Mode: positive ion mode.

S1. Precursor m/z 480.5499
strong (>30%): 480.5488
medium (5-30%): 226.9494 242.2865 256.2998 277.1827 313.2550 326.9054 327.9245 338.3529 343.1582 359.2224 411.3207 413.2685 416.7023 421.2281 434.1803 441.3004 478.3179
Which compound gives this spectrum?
Ion formula probably C33H70N+. Retention 10.1 min.

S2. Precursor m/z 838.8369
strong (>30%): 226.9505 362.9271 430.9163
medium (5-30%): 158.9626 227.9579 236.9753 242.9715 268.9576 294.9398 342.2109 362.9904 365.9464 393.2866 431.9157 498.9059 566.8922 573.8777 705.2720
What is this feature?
Probably not a sample metabolite as such: salt cluster ion, C12H8O20F6Na11+. A better scan would help confirm this. Retention 10.2 min.

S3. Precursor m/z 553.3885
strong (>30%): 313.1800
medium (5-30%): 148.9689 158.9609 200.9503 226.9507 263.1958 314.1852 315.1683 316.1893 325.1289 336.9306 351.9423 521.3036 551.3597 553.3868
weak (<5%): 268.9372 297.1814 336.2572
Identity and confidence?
[M+Na]+ of C33H54O5; a weak lead is vitamin e succinate, Cc1c(C)c2c(c(C)c1OC(=O)CCC(=O)O)CCC(C)(CCCC(C)CCCC(C)CCCC(C)C)O2 or something close to it. A better scan would help confirm this. Retention 10.2 min.
Peak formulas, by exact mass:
  553.3868 C33H54NaO5+ (precursor)
  263.1958 C15H28NaO2+
Ranked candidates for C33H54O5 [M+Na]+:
  vitamin e succinate, Cc1c(C)c2c(c(C)c1OC(=O)CCC(=O)O)CCC(C)(CCCC(C)CCCC(C)CCCC(C)C)O2 (53%)
  not listed (47%)

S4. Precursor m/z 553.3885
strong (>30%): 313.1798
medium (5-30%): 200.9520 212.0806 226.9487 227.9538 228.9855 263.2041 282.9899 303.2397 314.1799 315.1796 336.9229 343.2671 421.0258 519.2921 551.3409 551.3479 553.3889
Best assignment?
Ion formula probably C33H54NaO5+. A better scan would help confirm this. Some main peaks are unassigned, so the spectrum may be mixed. Retention 10.3 min.

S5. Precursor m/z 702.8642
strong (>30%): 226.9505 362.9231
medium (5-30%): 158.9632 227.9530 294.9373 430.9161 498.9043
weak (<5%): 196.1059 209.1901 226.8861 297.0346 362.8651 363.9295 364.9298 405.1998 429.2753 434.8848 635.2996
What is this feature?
Probably not a sample metabolite as such: salt cluster ion, C7H14O21P2Na9+. A better scan would help confirm this. Retention 10.4 min.

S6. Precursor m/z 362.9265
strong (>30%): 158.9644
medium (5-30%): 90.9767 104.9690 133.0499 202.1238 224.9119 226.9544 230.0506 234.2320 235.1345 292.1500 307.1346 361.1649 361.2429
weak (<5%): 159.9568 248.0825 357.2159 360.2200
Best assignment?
Reads as inorganic or metal-containing ion. A better scan would help confirm this. Retention 10.4 min.

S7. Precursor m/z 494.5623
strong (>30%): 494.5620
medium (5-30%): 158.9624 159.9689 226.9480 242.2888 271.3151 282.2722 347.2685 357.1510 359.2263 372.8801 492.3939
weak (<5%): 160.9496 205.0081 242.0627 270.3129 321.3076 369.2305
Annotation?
Ion formula probably C34H72N+. A better scan would help confirm this. Retention 10.4 min.

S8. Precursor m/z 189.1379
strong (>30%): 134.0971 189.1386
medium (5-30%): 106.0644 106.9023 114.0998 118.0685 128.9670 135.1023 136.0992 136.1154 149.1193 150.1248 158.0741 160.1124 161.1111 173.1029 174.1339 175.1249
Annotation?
Likely formula C12H16N2 ([M+H]+, ion C12H17N2+). Retention 10.4 min.

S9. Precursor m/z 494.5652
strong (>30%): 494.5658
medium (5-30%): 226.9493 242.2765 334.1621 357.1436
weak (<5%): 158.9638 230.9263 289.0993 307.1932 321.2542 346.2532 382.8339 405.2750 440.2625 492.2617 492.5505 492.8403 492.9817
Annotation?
Ion formula probably C34H72N+. A better scan would help confirm this. Retention 10.4 min.

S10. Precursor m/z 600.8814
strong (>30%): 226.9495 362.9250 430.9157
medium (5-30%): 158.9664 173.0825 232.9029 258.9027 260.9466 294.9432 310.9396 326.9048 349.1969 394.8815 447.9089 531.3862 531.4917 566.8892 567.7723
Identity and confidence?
Reads as inorganic or metal-containing ion. A better scan would help confirm this. Retention 10.5 min.

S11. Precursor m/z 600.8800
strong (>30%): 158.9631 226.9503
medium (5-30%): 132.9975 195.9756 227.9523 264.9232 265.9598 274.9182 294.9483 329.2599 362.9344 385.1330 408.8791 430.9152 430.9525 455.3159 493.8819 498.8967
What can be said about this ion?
Reads as inorganic or metal-containing ion. A better scan would help confirm this. Retention 10.8 min.

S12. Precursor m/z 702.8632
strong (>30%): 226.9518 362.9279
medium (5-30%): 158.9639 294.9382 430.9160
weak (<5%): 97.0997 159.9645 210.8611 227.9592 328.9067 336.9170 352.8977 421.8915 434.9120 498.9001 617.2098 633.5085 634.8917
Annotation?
Probably not a sample metabolite as such: salt cluster ion, C7H14O21P2Na9+. A better scan would help confirm this. Retention 10.9 min.

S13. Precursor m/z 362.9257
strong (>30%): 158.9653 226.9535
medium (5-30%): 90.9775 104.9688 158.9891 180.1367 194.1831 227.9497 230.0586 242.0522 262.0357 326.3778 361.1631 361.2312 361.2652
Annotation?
Reads as inorganic or metal-containing ion. A better scan would help confirm this. Retention 10.9 min.

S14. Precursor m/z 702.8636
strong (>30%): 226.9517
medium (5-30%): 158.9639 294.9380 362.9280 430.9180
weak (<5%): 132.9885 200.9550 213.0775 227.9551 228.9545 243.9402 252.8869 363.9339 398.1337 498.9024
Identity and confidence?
Probably not a sample metabolite as such: salt cluster ion, C7H14O21P2Na9+. A better scan would help confirm this. Retention 10.9 min.

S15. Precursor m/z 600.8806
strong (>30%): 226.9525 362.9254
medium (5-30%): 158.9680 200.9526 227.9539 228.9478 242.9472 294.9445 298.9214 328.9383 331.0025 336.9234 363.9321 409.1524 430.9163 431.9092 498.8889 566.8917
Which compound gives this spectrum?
Reads as inorganic or metal-containing ion. A better scan would help confirm this. Retention 11.0 min.

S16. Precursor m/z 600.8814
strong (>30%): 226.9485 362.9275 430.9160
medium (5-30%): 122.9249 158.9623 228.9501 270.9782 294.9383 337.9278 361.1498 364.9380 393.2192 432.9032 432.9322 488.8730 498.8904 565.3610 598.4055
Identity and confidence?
Reads as inorganic or metal-containing ion. A better scan would help confirm this. Retention 11.0 min.

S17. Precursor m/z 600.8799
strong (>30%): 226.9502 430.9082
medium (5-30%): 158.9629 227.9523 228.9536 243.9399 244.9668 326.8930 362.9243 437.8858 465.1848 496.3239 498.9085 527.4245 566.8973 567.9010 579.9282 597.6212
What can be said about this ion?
Reads as inorganic or metal-containing ion. A better scan would help confirm this. Retention 11.1 min.

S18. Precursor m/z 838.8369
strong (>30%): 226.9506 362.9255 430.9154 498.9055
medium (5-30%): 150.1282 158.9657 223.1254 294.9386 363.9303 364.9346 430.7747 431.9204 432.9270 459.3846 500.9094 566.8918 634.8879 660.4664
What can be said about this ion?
Probably not a sample metabolite as such: salt cluster ion, C12H12O24Na13+. Retention 11.3 min.

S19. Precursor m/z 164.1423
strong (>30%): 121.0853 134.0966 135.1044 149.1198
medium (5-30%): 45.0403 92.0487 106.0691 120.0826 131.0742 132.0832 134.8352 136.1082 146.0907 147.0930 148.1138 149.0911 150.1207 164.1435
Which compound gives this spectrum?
Likely formula C11H17N ([M+H]+, ion C11H18N+). A better scan would help confirm this. Retention 11.3 min.
Peak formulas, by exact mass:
  164.1435 C11H18N+ (precursor)
  134.0966 C9H12N+ loss of C2H6
  92.0487 C6H6N+ loss of C5H12

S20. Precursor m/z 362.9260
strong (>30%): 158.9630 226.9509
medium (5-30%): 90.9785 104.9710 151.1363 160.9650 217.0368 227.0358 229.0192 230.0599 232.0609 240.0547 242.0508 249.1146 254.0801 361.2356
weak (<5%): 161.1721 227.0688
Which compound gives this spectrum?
Reads as inorganic or metal-containing ion. Retention 11.4 min.

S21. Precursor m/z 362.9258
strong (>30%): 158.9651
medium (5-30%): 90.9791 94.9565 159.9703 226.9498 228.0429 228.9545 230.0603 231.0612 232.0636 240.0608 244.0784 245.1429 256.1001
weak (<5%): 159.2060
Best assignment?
Reads as inorganic or metal-containing ion. Retention 11.5 min.

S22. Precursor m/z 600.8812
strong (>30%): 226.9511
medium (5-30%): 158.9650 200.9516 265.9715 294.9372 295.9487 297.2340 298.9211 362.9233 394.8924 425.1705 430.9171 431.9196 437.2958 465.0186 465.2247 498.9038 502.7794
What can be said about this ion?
Reads as inorganic or metal-containing ion. A better scan would help confirm this. Retention 11.6 min.

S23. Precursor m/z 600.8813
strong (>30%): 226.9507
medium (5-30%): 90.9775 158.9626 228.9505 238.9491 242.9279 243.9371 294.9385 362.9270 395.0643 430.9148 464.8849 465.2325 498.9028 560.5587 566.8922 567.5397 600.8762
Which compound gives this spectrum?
Reads as inorganic or metal-containing ion. A better scan would help confirm this. Retention 11.7 min.

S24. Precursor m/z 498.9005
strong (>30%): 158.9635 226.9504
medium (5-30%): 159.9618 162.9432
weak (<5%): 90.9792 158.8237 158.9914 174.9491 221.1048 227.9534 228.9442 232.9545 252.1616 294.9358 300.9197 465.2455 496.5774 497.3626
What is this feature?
Reads as inorganic or metal-containing ion. Retention 11.9 min.

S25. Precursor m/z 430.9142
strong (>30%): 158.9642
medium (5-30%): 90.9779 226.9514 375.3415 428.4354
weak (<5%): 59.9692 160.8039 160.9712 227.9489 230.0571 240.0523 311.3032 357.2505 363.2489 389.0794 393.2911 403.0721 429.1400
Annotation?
Reads as inorganic or metal-containing ion. Retention 11.9 min.

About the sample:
Species named by the depositors: Scleractinia
Acquired on: maXis
Preparation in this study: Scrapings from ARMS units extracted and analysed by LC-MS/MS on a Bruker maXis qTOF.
Sample metadata: material: ARMS unit scrapings; setting: coral reef with pH gradient, Papua New Guinea; method: maXis qTOF LC-MS
Study: Papua New Guinea pH gradient ARMS
Keywords: marine, coral, ARMS
